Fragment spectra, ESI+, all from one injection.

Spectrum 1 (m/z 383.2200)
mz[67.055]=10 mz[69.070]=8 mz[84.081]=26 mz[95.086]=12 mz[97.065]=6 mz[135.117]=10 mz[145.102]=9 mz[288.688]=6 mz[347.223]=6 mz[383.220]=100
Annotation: By mass alone: 145.102 C11H13+, 135.117 C10H15+, 97.065 C6H9O+, 95.086 C7H11+, 84.081 C5H10N+, 69.070 C5H9+, 67.055 C5H7+. Often a marker: 84.081 (lysine or pipecolate immonium); isomers are possible. Observed at 5.7 min.

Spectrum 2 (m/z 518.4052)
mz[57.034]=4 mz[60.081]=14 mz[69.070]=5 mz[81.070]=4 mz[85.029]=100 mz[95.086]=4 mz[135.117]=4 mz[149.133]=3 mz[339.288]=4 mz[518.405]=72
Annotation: Ranked ion formulas (unconfirmed): C28H56NO7+ (score 0.74, explains 67%). Assuming C28H56NO7+: fragment formulas: 95.086 C7H11+, 85.029 C4H5O2+, 81.070 C6H9+, 69.070 C5H9+, 57.034 C3H5O+. Observed at 5.4 min.

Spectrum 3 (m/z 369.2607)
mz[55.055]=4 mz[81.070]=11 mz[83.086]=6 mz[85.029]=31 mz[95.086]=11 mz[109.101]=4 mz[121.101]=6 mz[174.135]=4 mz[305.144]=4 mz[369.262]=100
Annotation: By mass alone: 174.135 C6H16N5O+, 121.101 C9H13+, 109.101 C8H13+, 95.086 C7H11+, 85.029 C4H5O2+, 83.086 C6H11+, 81.070 C6H9+, 55.055 C4H7+. Ranked ion formulas (unconfirmed): C17H33N6O3+ (score 0.21, explains 77%); C19H38NaO5+ (score 0.08, explains 72%). Observed at 5.8 min.

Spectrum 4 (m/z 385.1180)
mz[93.070]=11[C7H9+] mz[107.085]=10 mz[119.085]=10 mz[121.102]=12 mz[145.101]=14 mz[159.117]=10 mz[250.050]=12[C15H8NO3+] mz[276.066]=100[C17H10NO3+] mz[277.068]=13 mz[385.118]=58[C23H17N2O4+ precursor]
Annotation: Likely formula C23H16N2O4 ([M+H]+, ion C23H17N2O4+). This scan alone may not settle the call. Observed at 5.5 min.
Candidates for C23H16N2O4 [M+H]+, with the chance of each: O=C1C2=CN(c3ccc(O)cc3)C(=O)c3ccccc3NC2Oc2ccccc21: 9%; O=C1c2ccccc2NC(c2coc3ccccc3c2=O)N1c1ccccc1O (in silico): 3%; not listed: 88%

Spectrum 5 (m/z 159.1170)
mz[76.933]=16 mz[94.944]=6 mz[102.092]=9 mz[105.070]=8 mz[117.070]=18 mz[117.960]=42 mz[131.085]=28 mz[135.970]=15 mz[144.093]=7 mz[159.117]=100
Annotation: Ion formula C12H15+; adduct and structure open. This scan alone may not settle the call. Observed at 5.5 min.

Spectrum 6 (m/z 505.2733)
mz[76.022]=56[C2H6NS+] mz[81.070]=26[C6H9+] mz[91.054]=26[C7H7+] mz[95.086]=23[C7H11+] mz[116.017]=27[C4H6NOS+] mz[117.070]=21[C9H9+] mz[131.086]=21[C10H11+] mz[144.012]=31[C5H6NO2S+] mz[162.022]=100[C5H8NO3S+] mz[179.049]=74
Annotation: Tentative composition C27H41N2O5S+. Observed at 5.6 min.

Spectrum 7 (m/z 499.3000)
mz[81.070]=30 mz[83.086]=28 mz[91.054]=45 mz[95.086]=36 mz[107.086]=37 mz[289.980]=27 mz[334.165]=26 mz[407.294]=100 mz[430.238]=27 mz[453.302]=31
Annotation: By mass alone: 107.086 C8H11+, 95.086 C7H11+, 91.054 C7H7+, 83.086 C6H11+, 81.070 C6H9+. Often a marker: 91.054 (benzyl or tropylium); isomers are possible. Observed at 5.5 min.

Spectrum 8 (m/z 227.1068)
mz[91.054]=22[C7H7+] mz[117.070]=39[C9H9+] mz[121.065]=20[C8H9O+] mz[123.044]=8[C7H7O2+] mz[143.086]=10[C11H11+] mz[149.060]=31[C9H9O2+] mz[167.086]=10[C13H11+] mz[195.080]=7[C14H11O+] mz[212.083]=8[C14H12O2+•] mz[227.107]=100[C15H15O2+ precursor]
Annotation: [M+H]+ of C15H14O2; best candidate, uncertain: Pinosylvin methyl ether, COc1cc(O)cc(C=Cc2ccccc2)c1. Likely class: Stilbenes. Observed at 5.5 min.
Candidates for C15H14O2 [M+H]+, with the chance of each: Pinosylvin methyl ether, COc1cc(O)cc(C=Cc2ccccc2)c1: 65%; C=C1C(OC)=CC(=O)C1C=Cc1ccccc1: 4%; 5-methoxy-2-[(E)-2-phenylethenyl]phenol, COc1ccc(C=Cc2ccccc2)c(O)c1: 3%; not listed: 28%

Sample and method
Organism or sample type: Mus musculus
Acquired on: Q Exactive
Preparation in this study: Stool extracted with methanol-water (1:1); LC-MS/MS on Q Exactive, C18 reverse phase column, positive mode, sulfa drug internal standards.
Extract: methanol-water (1:1)
Time: surgery
Sleep: ad libitum
Strain: C57BL/6N
Method: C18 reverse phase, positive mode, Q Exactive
Latitude and longitude as deposited: 42.06 N, 87.67 W
Material: stool
Treatment: BBS (control)
Study: ONR Primary - Stool
Accession: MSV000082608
